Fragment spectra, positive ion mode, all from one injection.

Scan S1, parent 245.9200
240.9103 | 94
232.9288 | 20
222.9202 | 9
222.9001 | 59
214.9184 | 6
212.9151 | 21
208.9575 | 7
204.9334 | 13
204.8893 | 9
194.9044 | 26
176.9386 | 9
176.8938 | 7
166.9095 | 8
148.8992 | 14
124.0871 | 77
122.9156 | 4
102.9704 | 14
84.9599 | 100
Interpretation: Reads as inorganic or metal-containing ion. Observed at 17 s.

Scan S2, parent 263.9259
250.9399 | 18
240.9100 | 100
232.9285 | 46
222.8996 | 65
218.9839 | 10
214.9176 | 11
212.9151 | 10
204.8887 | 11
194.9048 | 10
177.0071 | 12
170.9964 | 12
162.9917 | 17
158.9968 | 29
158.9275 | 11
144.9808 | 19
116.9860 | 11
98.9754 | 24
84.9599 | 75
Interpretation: Reads as inorganic or metal-containing ion. Observed at 19 s.

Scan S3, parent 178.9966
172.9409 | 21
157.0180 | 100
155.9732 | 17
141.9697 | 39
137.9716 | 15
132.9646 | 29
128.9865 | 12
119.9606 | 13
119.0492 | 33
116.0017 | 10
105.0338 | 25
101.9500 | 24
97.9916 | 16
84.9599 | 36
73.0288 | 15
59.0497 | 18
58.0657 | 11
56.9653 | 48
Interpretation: Not annotated. Observed at 19 s.

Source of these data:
Mass spectrometer: Q Exactive
Material: water
Run type: medium control
Dataset: ONR RatStudy
Keywords: Sleep Deprivation
Accession: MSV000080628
